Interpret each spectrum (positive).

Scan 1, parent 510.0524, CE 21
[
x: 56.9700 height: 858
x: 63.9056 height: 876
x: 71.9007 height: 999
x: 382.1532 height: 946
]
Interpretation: Likely inorganic or metal-containing ion. Estimated probability 0.65. Retention 19.6 min.

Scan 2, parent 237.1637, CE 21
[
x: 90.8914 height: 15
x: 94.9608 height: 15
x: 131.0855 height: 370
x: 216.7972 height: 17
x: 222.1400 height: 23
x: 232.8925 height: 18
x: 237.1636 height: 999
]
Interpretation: Ion formula probably C18H21+. Estimated probability 0.88. Retention 19.8 min.
Annotated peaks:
  131.0855: C10H11+
  237.1636: precursor

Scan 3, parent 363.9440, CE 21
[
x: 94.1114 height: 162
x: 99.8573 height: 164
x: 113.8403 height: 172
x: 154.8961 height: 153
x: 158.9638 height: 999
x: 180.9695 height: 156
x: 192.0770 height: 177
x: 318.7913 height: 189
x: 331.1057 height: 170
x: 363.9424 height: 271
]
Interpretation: Likely inorganic or metal-containing ion. Estimated probability 0.65. The spectrum may be mixed. Retention 21.1 min.

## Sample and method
Species: Homo sapiens; human cytomegalovirus
Mass spectrometer: Thermo Orbitrap Exploris 240
Run details: material: cultured primary fibroblast cells; method: positive mode, reversed phase C18; strain: primary human foreskin fibroblasts (HFF); time: 72 hours post infection; treatment: HCMV infection with vehicle (water); dna synthesis inhibtor: H20 Time
Title: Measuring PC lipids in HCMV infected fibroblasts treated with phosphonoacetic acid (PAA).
